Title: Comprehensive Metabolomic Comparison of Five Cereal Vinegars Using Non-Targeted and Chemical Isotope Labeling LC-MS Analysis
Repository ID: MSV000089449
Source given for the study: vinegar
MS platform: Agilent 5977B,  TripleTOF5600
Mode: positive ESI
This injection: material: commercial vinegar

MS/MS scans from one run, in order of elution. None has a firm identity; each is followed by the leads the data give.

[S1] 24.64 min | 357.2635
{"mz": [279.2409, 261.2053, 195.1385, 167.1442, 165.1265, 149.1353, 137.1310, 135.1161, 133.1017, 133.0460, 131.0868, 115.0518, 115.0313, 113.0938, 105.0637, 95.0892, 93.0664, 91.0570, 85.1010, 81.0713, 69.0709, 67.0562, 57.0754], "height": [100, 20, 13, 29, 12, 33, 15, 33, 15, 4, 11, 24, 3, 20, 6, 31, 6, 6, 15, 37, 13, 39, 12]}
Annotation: Ion formula probably C20H37O5+. Some main peaks are unassigned, so the spectrum may be mixed.

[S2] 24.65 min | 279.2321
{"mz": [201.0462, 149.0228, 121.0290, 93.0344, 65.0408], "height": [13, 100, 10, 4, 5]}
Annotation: Ion formula probably C18H31O2+. The call may need more than this one scan. Some main peaks are unassigned, so the spectrum may be mixed.

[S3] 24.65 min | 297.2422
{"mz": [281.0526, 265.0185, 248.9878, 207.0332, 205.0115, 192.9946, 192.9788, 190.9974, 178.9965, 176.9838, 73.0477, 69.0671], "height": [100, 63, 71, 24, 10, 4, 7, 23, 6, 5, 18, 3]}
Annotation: Reads as siloxane background ion.

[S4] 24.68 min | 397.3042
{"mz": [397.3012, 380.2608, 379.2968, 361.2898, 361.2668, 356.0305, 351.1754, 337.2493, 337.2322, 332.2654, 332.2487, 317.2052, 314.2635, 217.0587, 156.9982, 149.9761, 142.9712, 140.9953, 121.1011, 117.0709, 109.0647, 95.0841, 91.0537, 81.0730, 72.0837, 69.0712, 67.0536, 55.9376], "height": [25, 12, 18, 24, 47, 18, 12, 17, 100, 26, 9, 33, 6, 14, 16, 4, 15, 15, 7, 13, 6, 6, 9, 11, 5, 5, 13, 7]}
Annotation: Precursor loses H2O to 379.2968. Small ions: 121.1011 C9H13+, 117.0709 C9H9+.

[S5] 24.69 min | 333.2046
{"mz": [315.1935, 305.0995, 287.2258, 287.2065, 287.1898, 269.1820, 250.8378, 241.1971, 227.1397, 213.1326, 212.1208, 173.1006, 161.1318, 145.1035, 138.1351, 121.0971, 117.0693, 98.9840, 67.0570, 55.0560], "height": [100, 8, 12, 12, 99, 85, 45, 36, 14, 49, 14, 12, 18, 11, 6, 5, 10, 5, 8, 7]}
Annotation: Ion formula probably C20H29O4+. Some main peaks are unassigned, so the spectrum may be mixed.

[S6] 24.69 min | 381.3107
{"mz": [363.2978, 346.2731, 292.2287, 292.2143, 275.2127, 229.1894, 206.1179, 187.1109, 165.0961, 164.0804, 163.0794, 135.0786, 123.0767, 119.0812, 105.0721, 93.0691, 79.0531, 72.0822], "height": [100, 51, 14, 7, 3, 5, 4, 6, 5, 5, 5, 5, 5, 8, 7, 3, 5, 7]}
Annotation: Ion formula probably C22H41N2O3+. The call may need more than this one scan.

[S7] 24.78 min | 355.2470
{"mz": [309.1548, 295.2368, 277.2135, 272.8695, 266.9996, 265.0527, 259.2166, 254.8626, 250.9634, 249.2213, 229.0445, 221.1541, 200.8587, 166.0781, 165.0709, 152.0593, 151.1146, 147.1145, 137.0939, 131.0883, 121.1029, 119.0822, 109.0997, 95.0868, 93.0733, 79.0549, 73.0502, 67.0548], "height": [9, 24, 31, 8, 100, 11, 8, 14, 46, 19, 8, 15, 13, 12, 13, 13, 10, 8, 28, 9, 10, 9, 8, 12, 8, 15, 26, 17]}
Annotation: Ion formula probably C20H35O5+.

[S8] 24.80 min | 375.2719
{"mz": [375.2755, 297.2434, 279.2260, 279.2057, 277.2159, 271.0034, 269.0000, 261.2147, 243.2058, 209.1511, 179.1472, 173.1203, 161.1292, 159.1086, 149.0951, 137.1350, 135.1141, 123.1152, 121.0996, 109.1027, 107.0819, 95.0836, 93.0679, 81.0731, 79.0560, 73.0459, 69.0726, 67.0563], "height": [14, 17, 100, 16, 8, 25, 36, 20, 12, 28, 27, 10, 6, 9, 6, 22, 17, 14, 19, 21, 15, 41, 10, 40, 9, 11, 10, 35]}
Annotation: Not annotated.

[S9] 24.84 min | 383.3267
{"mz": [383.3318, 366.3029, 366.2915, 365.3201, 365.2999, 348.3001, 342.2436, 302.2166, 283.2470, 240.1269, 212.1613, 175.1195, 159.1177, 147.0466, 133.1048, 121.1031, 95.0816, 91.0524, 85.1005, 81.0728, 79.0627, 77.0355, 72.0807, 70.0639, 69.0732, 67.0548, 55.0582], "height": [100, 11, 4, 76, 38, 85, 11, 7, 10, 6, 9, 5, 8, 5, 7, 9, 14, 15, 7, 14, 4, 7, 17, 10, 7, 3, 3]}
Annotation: Small ions: 159.1177 C12H15+, 85.1005 C6H13+, 72.0807 C4H10N+.

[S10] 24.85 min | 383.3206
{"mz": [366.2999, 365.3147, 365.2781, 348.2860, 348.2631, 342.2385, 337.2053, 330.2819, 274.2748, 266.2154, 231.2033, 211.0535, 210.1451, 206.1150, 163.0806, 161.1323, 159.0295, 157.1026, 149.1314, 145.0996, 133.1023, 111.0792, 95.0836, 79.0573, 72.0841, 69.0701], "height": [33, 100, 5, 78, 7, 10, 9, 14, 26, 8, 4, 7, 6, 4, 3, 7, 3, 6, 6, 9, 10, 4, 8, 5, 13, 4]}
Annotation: Precursor loses H2O + NH3 to 348.2860. Small ions: 161.1323 C12H17+, 133.1023 C10H13+.

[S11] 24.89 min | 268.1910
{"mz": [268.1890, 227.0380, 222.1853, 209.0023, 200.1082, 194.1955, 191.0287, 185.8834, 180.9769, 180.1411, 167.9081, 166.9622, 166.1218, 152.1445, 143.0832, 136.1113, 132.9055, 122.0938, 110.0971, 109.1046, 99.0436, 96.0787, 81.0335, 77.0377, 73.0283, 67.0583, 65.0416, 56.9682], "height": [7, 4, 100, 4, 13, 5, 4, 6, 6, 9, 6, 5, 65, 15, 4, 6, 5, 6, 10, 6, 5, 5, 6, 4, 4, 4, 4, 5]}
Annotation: Precursor loses CH2O2 to 222.1853. Ranked ion formulas (unconfirmed): C15H26NO3+ (50% of fragment height). If right, neutral C15H25NO3, [M+H]+. Under C15H26NO3+: peaks explained: 222.1853 C14H24NO+, 166.1218 C10H16NO+, 152.1445 C10H18N+, 136.1113 C9H14N+, 110.0971 C7H12N+, 99.0436 C5H7O2+, 81.0335 C5H5O+, 73.0283 C3H5O2+.

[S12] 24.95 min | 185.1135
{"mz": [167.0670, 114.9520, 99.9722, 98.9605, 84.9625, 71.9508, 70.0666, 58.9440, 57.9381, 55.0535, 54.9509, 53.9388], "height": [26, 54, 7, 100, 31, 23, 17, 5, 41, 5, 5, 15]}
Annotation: Reads as inorganic or metal-containing ion.

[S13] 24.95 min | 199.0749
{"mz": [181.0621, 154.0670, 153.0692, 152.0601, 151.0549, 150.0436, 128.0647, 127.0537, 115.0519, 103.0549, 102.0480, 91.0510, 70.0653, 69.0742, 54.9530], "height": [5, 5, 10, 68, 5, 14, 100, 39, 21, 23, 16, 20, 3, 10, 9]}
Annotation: Ion formula probably C13H11O2+. The call may need more than this one scan. Some main peaks are unassigned, so the spectrum may be mixed.

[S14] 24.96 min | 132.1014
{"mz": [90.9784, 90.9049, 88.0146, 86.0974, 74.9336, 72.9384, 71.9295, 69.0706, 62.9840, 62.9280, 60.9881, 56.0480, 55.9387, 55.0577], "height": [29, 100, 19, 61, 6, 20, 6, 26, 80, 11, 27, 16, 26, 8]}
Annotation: C6H14NO2+; most likely C6H13NO2 as [M+H]+. No structure assigned. Some main peaks are unassigned, so the spectrum may be mixed.

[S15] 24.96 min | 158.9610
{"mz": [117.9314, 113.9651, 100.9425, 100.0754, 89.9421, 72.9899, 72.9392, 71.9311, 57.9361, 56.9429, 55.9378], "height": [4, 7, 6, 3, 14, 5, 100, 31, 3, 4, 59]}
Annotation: Reads as inorganic or metal-containing ion.
